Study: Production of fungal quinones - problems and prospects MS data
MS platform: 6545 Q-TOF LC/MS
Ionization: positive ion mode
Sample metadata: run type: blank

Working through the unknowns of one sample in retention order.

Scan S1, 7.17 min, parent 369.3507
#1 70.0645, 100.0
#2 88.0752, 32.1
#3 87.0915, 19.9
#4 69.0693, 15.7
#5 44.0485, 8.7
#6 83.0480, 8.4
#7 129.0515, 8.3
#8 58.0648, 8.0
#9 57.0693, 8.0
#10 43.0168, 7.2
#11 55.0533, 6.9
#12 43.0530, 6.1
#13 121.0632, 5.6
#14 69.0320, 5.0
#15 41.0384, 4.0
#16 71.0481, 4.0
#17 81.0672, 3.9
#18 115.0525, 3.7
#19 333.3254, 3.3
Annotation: Ion formula C22H45N2O2+; adduct and structure open. This scan alone may not settle the call. Confidence 0.94.
Annotated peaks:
88.0752: C4H10NO+
87.0915: C4H11N2+
83.0480: C5H7O+
70.0645: C4H8N+
69.0693: C5H9+
58.0648: C3H8N+
57.0693: C4H9+
55.0533: C4H7+
44.0485: C2H6N+
43.0168: C2H3O+

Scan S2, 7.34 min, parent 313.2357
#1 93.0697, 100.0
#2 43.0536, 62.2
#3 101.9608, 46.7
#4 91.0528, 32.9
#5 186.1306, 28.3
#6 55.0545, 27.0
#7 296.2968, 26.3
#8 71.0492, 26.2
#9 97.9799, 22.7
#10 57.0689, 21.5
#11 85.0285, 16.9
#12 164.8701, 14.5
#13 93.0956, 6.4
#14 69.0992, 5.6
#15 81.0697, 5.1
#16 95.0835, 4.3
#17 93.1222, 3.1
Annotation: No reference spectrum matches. No formula scored well. Fragments with one fitting formula: 93.0697 C7H9+, 85.0285 C4H5O2+, 81.0697 C6H9+, 71.0492 C4H7O+, 57.0689 C4H9+, 55.0545 C4H7+, 43.0536 C3H7+.

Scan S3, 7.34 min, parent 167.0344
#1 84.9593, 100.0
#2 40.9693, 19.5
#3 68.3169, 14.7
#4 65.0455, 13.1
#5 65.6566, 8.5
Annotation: Ion formula probably C8H7O4+. Some main peaks are unassigned, so the spectrum may be mixed.

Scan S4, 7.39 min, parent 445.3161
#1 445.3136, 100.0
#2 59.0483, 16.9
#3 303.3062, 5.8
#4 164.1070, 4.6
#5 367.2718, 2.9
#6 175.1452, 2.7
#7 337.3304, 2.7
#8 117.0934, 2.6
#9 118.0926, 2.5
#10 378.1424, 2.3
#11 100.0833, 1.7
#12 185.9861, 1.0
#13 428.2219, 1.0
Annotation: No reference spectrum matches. No formula scored well. Fragments with one fitting formula: 164.1070 C10H14NO+, 59.0483 C3H7O+.

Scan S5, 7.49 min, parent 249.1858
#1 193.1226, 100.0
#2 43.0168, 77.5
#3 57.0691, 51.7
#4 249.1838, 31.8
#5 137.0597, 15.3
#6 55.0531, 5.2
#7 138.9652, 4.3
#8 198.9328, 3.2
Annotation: Likely 3',5'-Bis(tert-butyl)-4'-hydroxyacetophenone, CC(=O)c1cc(C(C)(C)C)c(O)c(C(C)(C)C)c1 (C16H24O2, [M+H]+). Confidence 0.81.
Annotated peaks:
249.1838: precursor
193.1226: C12H17O2+ (*c1cc(C(C)=O)cc(C(C)(C)C)c1O)
137.0597: C8H9O2+ (loss of C8H16)
57.0691: C4H9+ (*C(C)(C)C)
55.0531: C4H7+ (loss of C12H18O2)
43.0168: C2H3O+
Chance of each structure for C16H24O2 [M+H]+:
3',5'-Bis(tert-butyl)-4'-hydroxyacetophenone, CC(=O)c1cc(C(C)(C)C)c(O)c(C(C)(C)C)c1 81%
1-(2,3-ditert-butyl-4-hydroxyphenyl)ethanone, CC(=O)c1ccc(O)c(C(C)(C)C)c1C(C)(C)C 3%
not listed 16%

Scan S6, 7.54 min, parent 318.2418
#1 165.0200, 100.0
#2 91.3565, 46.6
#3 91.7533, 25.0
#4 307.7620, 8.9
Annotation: Ion formula C18H33NNaO2+; adduct and structure open. Another ion of the same compound would help confirm this.

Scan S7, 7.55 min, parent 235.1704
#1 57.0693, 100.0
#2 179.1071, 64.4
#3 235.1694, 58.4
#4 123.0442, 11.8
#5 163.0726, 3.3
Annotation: Likely 3,5-Ditert-butyl-4-hydroxybenzaldehyde, CC(C)(C)c1cc(C=O)cc(C(C)(C)C)c1O (C15H22O2, [M+H]+). Confidence 0.88.
Annotated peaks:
235.1694: precursor
179.1071: C11H15O2+ (*c1cc(C=O)cc(C(C)(C)C)c1O)
123.0442: C7H7O2+ (loss of C8H16)
57.0693: C4H9+ (*C(C)(C)C)
Chance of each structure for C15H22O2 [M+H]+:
3,5-Ditert-butyl-4-hydroxybenzaldehyde, CC(C)(C)c1cc(C=O)cc(C(C)(C)C)c1O 88%
3,5-Di-tert-butylsalicylaldehyde, CC(C)(C)c1cc(C=O)c(O)c(C(C)(C)C)c1 6%
not listed 6%

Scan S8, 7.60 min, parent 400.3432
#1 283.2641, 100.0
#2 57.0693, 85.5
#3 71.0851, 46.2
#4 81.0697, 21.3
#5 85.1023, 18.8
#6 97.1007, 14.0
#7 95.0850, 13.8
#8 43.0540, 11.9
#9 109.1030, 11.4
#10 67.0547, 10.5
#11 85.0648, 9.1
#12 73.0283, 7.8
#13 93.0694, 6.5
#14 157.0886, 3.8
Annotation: Ion formula C23H46NO4+; adduct and structure open. Confidence 0.95.
Annotated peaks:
97.1007: C7H13+
95.0850: C7H11+
93.0694: C7H9+
85.0648: C5H9O+
81.0697: C6H9+
73.0283: C3H5O2+
71.0851: C5H11+
67.0547: C5H7+
57.0693: C4H9+
43.0540: C3H7+
